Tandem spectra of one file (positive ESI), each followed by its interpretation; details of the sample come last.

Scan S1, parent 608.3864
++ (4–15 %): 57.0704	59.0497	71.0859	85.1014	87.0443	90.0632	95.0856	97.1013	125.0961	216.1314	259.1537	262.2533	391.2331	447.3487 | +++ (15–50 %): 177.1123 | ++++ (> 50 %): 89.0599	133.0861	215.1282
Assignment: Likely HO-PEG13-OH, OCCOCCOCCOCCOCCOCCOCCOCCOCCOCCOCCOCCOCCO (C26H54O14, [M+NH4]+). Eluted at 5.1 min.
Fragment ions: m/z 262.2533 C18H32N+; m/z 259.1537 C13H23O5+; m/z 215.1282 C11H19O4+; m/z 125.0961 C8H13O+; m/z 97.1013 C7H13+; m/z 95.0856 C7H11+; m/z 89.0599 C4H9O2+ (*CCOCCO); m/z 87.0443 C4H7O2+; m/z 85.1014 C6H13+; m/z 71.0859 C5H11+; m/z 59.0497 C3H7O+; m/z 57.0704 C4H9+
Chance of each structure for C26H54O14 [M+NH4]+: HO-PEG13-OH, OCCOCCOCCOCCOCCOCCOCCOCCOCCOCCOCCOCCOCCO (0.76); other (0.24)

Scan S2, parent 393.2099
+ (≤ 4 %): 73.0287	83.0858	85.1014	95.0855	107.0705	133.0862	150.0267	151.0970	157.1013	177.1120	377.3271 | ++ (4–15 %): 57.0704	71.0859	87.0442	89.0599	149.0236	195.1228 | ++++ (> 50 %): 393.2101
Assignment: Likely Octaethylene glycol, OCCOCCOCCOCCOCCOCCOCCOCCO (C16H34O9, [M+Na]+). Another ion of the same compound would help confirm this. Eluted at 5.2 min.
Fragment ions: m/z 393.2101 C16H34NaO9+ precursor; m/z 195.1228 C8H19O5+ (*OCCOCCOCCOCCO); m/z 157.1013 C12H13+; m/z 151.0970 C6H15O4+ (*OCCOCCOCCO); m/z 149.0236 C8H5O3+; m/z 107.0705 C4H11O3+ (*OCCOCCO); m/z 95.0855 C7H11+; m/z 89.0599 C4H9O2+ (*CCOCCO); m/z 87.0442 C4H7O2+; m/z 85.1014 C6H13+; m/z 83.0858 C6H11+; m/z 73.0287 C3H5O2+; m/z 71.0859 C5H11+; m/z 57.0704 C4H9+

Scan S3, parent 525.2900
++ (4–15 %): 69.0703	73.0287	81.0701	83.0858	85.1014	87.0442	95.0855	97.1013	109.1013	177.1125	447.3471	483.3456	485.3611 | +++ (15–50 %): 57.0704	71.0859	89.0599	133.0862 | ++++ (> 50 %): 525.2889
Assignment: Likely undecaethylene glycol, OCCOCCOCCOCCOCCOCCOCCOCCOCCOCCOCCO (C22H46O12, [M+Na]+). Another ion of the same compound would help confirm this. Eluted at 5.4 min.
Fragment ions: m/z 525.2889 C22H46NaO12+ precursor; m/z 109.1013 C8H13+; m/z 97.1013 C7H13+; m/z 95.0855 C7H11+; m/z 89.0599 C4H9O2+ (*CCOCCO); m/z 87.0442 C4H7O2+; m/z 85.1014 C6H13+; m/z 83.0858 C6H11+; m/z 81.0701 C6H9+; m/z 73.0287 C3H5O2+; m/z 71.0859 C5H11+; m/z 69.0703 C5H9+; m/z 57.0704 C4H9+

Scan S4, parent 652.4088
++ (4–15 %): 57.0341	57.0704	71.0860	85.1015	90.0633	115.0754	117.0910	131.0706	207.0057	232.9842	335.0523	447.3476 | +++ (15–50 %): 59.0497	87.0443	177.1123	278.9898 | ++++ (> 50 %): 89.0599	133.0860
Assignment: Likely HO-PEG14-OH, OCCOCCOCCOCCOCCOCCOCCOCCOCCOCCOCCOCCOCCOCCO (C28H58O15, [M+NH4]+). Eluted at 5.4 min.
Fragment ions: m/z 131.0706 C6H11O3+; m/z 117.0910 C6H13O2+; m/z 115.0754 C6H11O2+; m/z 89.0599 C4H9O2+ (*CCOCCO); m/z 87.0443 C4H7O2+; m/z 85.1015 C6H13+; m/z 71.0860 C5H11+; m/z 59.0497 C3H7O+; m/z 57.0704 C4H9+; m/z 57.0341 C3H5O+
Chance of each structure for C28H58O15 [M+NH4]+: HO-PEG14-OH, OCCOCCOCCOCCOCCOCCOCCOCCOCCOCCOCCOCCOCCOCCO (0.83); other (0.17)

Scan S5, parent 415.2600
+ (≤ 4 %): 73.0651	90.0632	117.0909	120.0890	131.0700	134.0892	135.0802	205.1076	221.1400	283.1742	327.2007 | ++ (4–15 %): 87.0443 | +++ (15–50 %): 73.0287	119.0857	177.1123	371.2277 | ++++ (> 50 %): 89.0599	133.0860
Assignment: Candidate ion formulas, none certain: C22H40O5P+ (79% of fragment height). If right, neutral C22H39O5P, [M+H]+. Assuming C22H40O5P+: fragment formulas: 119.0857 C9H11+, 87.0443 C4H7O2+, 73.0287 C3H5O2+. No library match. Eluted at 5.8 min.

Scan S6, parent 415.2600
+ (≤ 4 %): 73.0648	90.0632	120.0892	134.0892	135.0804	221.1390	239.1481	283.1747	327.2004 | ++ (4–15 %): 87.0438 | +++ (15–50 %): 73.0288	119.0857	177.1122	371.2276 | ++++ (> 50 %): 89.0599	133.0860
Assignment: Candidate ion formulas, none certain: C22H40O5P+ (77% of fragment height). If right, neutral C22H39O5P, [M+H]+. Assuming C22H40O5P+: fragment formulas: 119.0857 C9H11+, 87.0438 C4H7O2+, 73.0288 C3H5O2+. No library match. Eluted at 6.3 min.

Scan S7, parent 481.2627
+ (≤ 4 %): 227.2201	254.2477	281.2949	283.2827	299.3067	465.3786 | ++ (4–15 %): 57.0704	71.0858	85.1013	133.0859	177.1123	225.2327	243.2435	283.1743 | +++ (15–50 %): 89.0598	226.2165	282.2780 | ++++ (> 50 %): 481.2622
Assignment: Low-mass fragments fit 89.0598 C4H9O2+, 85.1013 C6H13+, 71.0858 C5H11+, 57.0704 C4H9+. Commonly read as 89.0598 (polyethylene glycol unit), though other structures fit. No confident formula. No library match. Eluted at 6.3 min.

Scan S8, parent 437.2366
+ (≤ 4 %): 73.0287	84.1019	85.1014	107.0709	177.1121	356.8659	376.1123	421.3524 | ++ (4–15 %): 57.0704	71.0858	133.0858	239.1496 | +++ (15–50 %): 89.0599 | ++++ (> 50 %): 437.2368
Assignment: Likely Nonaethylene glycol, OCCOCCOCCOCCOCCOCCOCCOCCOCCO (C18H38O10, [M+Na]+). Another ion of the same compound would help confirm this. Eluted at 6.3 min.
Fragment ions: m/z 437.2368 C18H38NaO10+ precursor; m/z 239.1496 C10H23O6+ (*OCCOCCOCCOCCOCCO); m/z 107.0709 C4H11O3+ (*OCCOCCO); m/z 89.0599 C4H9O2+ (*CCOCCO); m/z 85.1014 C6H13+; m/z 73.0287 C3H5O2+; m/z 71.0858 C5H11+; m/z 57.0704 C4H9+

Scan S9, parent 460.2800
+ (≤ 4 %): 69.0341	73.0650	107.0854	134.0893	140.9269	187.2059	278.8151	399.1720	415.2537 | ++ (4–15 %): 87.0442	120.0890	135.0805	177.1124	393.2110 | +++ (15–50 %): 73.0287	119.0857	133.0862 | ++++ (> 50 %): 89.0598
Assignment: Low-mass fragments fit 119.0857 C9H11+, 89.0598 C4H9O2+, 87.0442 C4H7O2+, 73.0287 C3H5O2+. Commonly read as 89.0598 (polyethylene glycol unit), though other structures fit. Candidate ion formulas, none certain: C25H38N3O5+ (78% of fragment height). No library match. Eluted at 6.4 min.

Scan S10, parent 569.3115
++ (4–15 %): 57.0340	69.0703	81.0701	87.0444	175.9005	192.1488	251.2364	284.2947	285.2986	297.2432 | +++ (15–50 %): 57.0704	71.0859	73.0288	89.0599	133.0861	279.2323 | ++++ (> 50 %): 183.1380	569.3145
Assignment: Low-mass fragments fit 89.0599 C4H9O2+, 87.0444 C4H7O2+, 81.0701 C6H9+, 73.0288 C3H5O2+, 71.0859 C5H11+, 69.0703 C5H9+, 57.0704 C4H9+, 57.0340 C3H5O+. Commonly read as 89.0599 (polyethylene glycol unit), though other structures fit. Candidate ion formulas, none certain: C33H45O8+ (83% of fragment height). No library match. Eluted at 6.5 min.

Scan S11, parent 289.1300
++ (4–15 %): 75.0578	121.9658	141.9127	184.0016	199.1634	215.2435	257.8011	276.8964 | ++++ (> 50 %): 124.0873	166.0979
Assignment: Candidate ion formulas, none certain: C14H17N4O3+ (39% of fragment height). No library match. Eluted at 6.5 min.

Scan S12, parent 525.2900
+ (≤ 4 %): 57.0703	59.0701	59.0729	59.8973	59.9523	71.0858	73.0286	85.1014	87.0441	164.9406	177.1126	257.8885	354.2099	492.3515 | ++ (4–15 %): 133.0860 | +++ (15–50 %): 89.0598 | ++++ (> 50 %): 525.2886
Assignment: [M+Na]+ of C22H46O12; best candidate, uncertain: undecaethylene glycol, OCCOCCOCCOCCOCCOCCOCCOCCOCCOCCOCCO. Eluted at 6.5 min.
Fragment ions: m/z 525.2886 C22H46NaO12+ precursor; m/z 89.0598 C4H9O2+; m/z 87.0441 C4H7O2+; m/z 85.1014 C6H13+; m/z 73.0286 C3H5O2+; m/z 71.0858 C5H11+; m/z 57.0703 C4H9+
Chance of each structure for C22H46O12 [M+Na]+: undecaethylene glycol, OCCOCCOCCOCCOCCOCCOCCOCCOCCOCCOCCO (0.52); other (0.48)

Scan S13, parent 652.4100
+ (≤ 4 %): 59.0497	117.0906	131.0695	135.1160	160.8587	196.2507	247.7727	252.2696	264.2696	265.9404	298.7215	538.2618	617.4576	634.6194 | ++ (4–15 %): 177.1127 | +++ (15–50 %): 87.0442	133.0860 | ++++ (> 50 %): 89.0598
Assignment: Likely HO-PEG14-OH, OCCOCCOCCOCCOCCOCCOCCOCCOCCOCCOCCOCCOCCOCCO (C28H58O15, [M+NH4]+). Eluted at 6.6 min.
Fragment ions: m/z 89.0598 C4H9O2+ (*CCOCCO); m/z 87.0442 C4H7O2+
Chance of each structure for C28H58O15 [M+NH4]+: HO-PEG14-OH, OCCOCCOCCOCCOCCOCCOCCOCCOCCOCCOCCOCCOCCOCCO (0.85); other (0.15)

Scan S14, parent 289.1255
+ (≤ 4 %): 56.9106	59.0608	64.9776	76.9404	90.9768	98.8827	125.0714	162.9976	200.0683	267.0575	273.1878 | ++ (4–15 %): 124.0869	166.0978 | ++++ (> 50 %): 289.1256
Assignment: Low-mass fragments fit 59.0608 C2H7N2+. No confident formula. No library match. Eluted at 6.7 min.

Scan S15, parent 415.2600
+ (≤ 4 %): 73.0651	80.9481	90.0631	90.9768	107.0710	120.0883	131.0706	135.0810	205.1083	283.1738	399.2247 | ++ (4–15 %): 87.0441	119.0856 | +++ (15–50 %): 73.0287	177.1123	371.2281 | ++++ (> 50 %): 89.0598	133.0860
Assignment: Low-mass fragments fit 119.0856 C9H11+, 89.0598 C4H9O2+, 87.0441 C4H7O2+, 73.0287 C3H5O2+. Commonly read as 89.0598 (polyethylene glycol unit), though other structures fit. Candidate ion formulas, none certain: C22H40O5P+ (76% of fragment height). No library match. Eluted at 6.8 min.

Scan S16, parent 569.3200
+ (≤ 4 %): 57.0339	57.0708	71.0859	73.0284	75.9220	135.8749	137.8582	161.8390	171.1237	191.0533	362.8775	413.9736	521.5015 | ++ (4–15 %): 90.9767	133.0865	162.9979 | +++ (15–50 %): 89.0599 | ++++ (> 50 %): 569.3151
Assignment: Low-mass fragments fit 171.1237 C7H15N4O+, 89.0599 C4H9O2+, 73.0284 C3H5O2+, 71.0859 C5H11+, 57.0708 C4H9+, 57.0339 C3H5O+. Commonly read as 89.0599 (polyethylene glycol unit), though other structures fit. No confident formula. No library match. Eluted at 7.0 min.

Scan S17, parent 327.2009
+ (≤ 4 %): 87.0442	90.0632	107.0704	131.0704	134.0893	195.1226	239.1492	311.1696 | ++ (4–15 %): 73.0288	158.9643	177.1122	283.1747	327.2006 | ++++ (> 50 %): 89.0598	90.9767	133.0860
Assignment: [M+H]+ of C14H30O8; best candidate, uncertain: heptaethylene glycol, OCCOCCOCCOCCOCCOCCOCCO. Eluted at 7.1 min.
Fragment ions: m/z 327.2006 C14H31O8+ precursor; m/z 283.1747 C12H27O7+ (C2H4O lost); m/z 89.0598 C4H9O2+; m/z 73.0288 C3H5O2+
Chance of each structure for C14H30O8 [M+H]+: heptaethylene glycol, OCCOCCOCCOCCOCCOCCOCCO (0.57); other (0.43)

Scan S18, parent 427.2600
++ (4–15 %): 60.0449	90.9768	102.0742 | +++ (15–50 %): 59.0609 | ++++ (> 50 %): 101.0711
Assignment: Low-mass fragments fit 101.0711 C4H9N2O+, 60.0449 C2H6NO+, 59.0609 C2H7N2+. Candidate ion formulas, none certain: C25H35N2O4+ (74% of fragment height). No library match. Eluted at 7.2 min.

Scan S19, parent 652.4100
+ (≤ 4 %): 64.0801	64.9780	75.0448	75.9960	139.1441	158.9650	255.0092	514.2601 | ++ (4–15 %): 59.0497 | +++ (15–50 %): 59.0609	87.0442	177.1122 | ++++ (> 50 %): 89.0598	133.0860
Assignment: Likely HO-PEG14-OH, OCCOCCOCCOCCOCCOCCOCCOCCOCCOCCOCCOCCOCCOCCO (C28H58O15, [M+NH4]+). Eluted at 7.2 min.
Fragment ions: m/z 89.0598 C4H9O2+ (*CCOCCO); m/z 87.0442 C4H7O2+; m/z 59.0497 C3H7O+
Chance of each structure for C28H58O15 [M+NH4]+: HO-PEG14-OH, OCCOCCOCCOCCOCCOCCOCCOCCOCCOCCOCCOCCOCCOCCO (0.83); other (0.17)

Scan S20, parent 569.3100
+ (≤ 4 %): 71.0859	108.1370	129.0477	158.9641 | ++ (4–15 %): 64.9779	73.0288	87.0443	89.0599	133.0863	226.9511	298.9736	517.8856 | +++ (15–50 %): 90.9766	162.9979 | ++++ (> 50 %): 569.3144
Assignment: Low-mass fragments fit 89.0599 C4H9O2+, 87.0443 C4H7O2+, 73.0288 C3H5O2+, 71.0859 C5H11+. Commonly read as 89.0599 (polyethylene glycol unit), though other structures fit. No confident formula. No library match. Eluted at 7.4 min.

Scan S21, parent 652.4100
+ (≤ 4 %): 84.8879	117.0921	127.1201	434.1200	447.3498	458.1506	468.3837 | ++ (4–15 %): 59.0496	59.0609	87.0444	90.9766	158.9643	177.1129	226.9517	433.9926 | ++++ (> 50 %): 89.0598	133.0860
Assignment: Likely HO-PEG14-OH, OCCOCCOCCOCCOCCOCCOCCOCCOCCOCCOCCOCCOCCOCCO (C28H58O15, [M+NH4]+). Likely class: Organooxygen compounds. Eluted at 7.6 min.
Fragment ions: m/z 89.0598 C4H9O2+ (*CCOCCO); m/z 87.0444 C4H7O2+; m/z 59.0496 C3H7O+
Chance of each structure for C28H58O15 [M+NH4]+: HO-PEG14-OH, OCCOCCOCCOCCOCCOCCOCCOCCOCCOCCOCCOCCOCCOCCO (0.83); other (0.17)

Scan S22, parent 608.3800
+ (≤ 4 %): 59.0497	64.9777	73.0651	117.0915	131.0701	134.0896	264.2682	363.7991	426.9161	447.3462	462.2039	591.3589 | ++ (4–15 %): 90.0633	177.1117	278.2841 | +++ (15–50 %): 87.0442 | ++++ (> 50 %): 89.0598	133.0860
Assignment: Likely HO-PEG13-OH, OCCOCCOCCOCCOCCOCCOCCOCCOCCOCCOCCOCCOCCO or a close isomer (C26H54O14, [M+NH4]+). Eluted at 7.6 min.
Fragment ions: m/z 278.2841 C19H36N+; m/z 89.0598 C4H9O2+; m/z 87.0442 C4H7O2+
Chance of each structure for C26H54O14 [M+NH4]+: HO-PEG13-OH, OCCOCCOCCOCCOCCOCCOCCOCCOCCOCCOCCOCCOCCO (0.40); other (0.60)

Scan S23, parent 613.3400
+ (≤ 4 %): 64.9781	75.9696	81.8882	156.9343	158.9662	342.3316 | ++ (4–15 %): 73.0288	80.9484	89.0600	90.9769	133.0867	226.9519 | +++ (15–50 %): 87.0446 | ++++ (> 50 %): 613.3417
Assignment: Likely HO-PEG13-OH, OCCOCCOCCOCCOCCOCCOCCOCCOCCOCCOCCOCCOCCO (C26H54O14, [M+Na]+). Another ion of the same compound would help confirm this. Eluted at 7.7 min.
Fragment ions: m/z 613.3417 C26H54NaO14+ precursor; m/z 89.0600 C4H9O2+ (*CCOCCO); m/z 87.0446 C4H7O2+; m/z 73.0288 C3H5O2+

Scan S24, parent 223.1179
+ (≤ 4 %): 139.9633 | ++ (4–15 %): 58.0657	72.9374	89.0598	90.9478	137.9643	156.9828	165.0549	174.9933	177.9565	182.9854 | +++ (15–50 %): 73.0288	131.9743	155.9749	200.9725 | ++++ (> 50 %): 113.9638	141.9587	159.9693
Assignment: Best ion formula, uncertain: C9H19O6+. Some main peaks are unassigned, so the spectrum may be mixed. Eluted at 7.9 min.

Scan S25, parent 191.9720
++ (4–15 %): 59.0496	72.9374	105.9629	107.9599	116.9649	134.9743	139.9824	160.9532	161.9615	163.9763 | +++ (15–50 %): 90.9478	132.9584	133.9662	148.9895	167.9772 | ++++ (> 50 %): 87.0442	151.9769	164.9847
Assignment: Likely inorganic or metal-containing ion. Eluted at 8.2 min.

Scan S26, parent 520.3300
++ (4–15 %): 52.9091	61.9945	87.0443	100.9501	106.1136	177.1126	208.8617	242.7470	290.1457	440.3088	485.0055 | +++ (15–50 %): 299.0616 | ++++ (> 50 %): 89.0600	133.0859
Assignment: Low-mass fragments fit 89.0600 C4H9O2+, 87.0443 C4H7O2+. Commonly read as 89.0600 (polyethylene glycol unit), though other structures fit. No confident formula. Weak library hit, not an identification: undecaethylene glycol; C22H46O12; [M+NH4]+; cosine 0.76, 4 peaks. Eluted at 8.7 min.

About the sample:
Organism: Homo sapiens
MS platform: Q Exactive
Method: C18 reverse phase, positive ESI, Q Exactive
Extract: ethanol-water (9:1)
Material: feces
Tags: SEED, untargeted metabolomics, fecal
MassIVE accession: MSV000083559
